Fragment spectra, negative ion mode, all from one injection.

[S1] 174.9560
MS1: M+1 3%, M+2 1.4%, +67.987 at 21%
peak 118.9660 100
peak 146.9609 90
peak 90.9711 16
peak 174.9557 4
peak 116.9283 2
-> Reads as calcium adduct ion (CaC3H3O6-). RT 3.1 min. CE 35.

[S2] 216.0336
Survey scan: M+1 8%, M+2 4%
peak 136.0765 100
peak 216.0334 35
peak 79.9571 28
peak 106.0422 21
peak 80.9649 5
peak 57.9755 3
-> [M-H]- of C8H11NO4S, probably Tyramine O-sulfate, NCCc1ccc(OS(=O)(=O)O)cc1. RT 3.1 min. CE 35.
Annotated peaks: 216.0334 C8H10NO4S- (precursor); 136.0765 C8H10NO- (*Oc1ccc(CCN)cc1); 106.0422 C7H6O-•; 80.9649 HO3S-
Candidates for C8H11NO4S [M-H]-, with the chance of each: Tyramine O-sulfate, NCCc1ccc(OS(=O)(=O)O)cc1 (73%); m-tyramine sulfate, NCCc1cccc(OS(=O)(=O)O)c1 (4%); not listed (23%)

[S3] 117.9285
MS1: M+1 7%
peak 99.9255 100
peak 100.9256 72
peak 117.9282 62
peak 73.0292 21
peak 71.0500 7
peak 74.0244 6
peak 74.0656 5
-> Reads as inorganic or metal-containing ion. RT 3.1 min. CE 35.

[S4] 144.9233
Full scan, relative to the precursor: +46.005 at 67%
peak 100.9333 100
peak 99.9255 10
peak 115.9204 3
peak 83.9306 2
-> Reads as inorganic or metal-containing ion. RT 3.1 min. CE 35.

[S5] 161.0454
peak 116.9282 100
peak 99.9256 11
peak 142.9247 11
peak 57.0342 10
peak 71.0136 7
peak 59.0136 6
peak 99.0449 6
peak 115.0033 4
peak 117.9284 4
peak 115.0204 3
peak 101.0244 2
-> Reads as inorganic or metal-containing ion. The spectrum may be mixed. RT 3.1 min. CE 35.

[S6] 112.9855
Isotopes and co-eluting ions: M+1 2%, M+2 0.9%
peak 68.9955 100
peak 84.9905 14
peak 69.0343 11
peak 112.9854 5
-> [M-H]- of C2HF3O2, probably Trifluoroacetic acid, O=C(O)C(F)(F)F. RT 3.1 min. CE 35.
Annotated peaks: 112.9854 C2F3O2- (precursor); 84.9905 CF3O-; 68.9955 CF3-
Candidates for C2HF3O2 [M-H]-, with the chance of each: Trifluoroacetic acid, O=C(O)C(F)(F)F (81%); not listed (19%)

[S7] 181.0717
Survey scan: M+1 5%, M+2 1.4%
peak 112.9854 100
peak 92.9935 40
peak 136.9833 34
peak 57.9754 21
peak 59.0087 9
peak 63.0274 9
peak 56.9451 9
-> Best ion formula, uncertain: C6H13O6-. Much of the strong signal is not assigned to this ion. RT 3.1 min. CE 35.

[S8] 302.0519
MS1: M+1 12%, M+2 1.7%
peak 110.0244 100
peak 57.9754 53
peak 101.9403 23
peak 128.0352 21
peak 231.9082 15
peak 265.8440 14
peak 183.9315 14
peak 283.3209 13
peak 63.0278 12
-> Best ion formula, uncertain: C11H12NO9-. This scan alone may not settle the call. Much of the strong signal is not assigned to this ion. RT 3.1 min. CE 35.

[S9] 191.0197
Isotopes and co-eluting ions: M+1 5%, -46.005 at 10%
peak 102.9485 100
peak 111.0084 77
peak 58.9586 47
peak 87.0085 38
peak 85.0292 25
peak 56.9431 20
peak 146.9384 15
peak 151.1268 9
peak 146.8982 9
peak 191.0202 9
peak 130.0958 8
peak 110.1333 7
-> The ion is C6H7O7-. This scan alone may not settle the call. Much of the strong signal is not assigned to this ion. RT 3.1 min. CE 35.

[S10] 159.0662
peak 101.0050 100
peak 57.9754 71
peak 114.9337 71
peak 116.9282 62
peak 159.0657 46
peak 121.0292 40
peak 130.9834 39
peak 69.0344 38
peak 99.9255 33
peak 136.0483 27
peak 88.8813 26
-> Best ion formula, uncertain: C7H11O4-. This scan alone may not settle the call. Much of the strong signal is not assigned to this ion. The spectrum may be mixed. RT 3.1 min. CE 35.

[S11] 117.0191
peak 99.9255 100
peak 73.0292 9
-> The ion is C4H5O4-. Much of the strong signal is not assigned to this ion. The spectrum may be mixed. RT 3.1 min. CE 35.

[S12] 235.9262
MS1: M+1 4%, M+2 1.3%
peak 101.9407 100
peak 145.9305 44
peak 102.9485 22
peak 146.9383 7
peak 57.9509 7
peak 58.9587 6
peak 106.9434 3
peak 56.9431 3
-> Reads as inorganic or metal-containing ion. RT 3.2 min. CE 35.

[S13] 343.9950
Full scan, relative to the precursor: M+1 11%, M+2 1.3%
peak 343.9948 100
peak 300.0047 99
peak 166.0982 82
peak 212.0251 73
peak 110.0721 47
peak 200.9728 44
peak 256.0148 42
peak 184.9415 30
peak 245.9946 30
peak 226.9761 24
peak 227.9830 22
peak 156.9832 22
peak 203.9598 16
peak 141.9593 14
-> Reads as inorganic or metal-containing ion. This scan alone may not settle the call. RT 3.2 min. CE 35.

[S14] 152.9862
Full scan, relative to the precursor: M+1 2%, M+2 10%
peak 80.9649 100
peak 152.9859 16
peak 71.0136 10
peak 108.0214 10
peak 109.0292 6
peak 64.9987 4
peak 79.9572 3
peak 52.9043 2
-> [M-H]- of C3H6O5S; best candidate, uncertain: 3-Sulfopropanoic acid, O=C(O)CCS(=O)(=O)O. RT 3.2 min. CE 35.
Annotated peaks: 152.9859 C3H5O5S- (precursor); 80.9649 HO3S-; 71.0136 C3H3O2-
Candidates for C3H6O5S [M-H]-, with the chance of each: 3-Sulfopropanoic acid, O=C(O)CCS(=O)(=O)O (56%); 3-hydroxy-2-oxopropane-1-sulfonic acid, O=C(CO)CS(=O)(=O)O (5%); not listed (39%)

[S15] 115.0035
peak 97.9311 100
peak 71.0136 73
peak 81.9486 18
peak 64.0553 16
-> The ion is C4H3O4-. This scan alone may not settle the call. The spectrum may be mixed. RT 3.2 min. CE 35.

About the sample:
Species: Homo sapiens
MS platform: Thermo Fusion Tribrid Orbitrap
Preparation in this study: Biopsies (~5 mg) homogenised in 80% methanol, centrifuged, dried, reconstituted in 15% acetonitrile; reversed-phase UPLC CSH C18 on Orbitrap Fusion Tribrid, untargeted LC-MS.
Material: colon biopsy
Treatment: after FMT-AID
Clinical group: ulcerative colitis
Sample metadata: chromatography: Reversed phase; ACQUITY UPLC CSH C18 (100 x 1 mm, 1.7 um); factor: Post-FMT
Dataset: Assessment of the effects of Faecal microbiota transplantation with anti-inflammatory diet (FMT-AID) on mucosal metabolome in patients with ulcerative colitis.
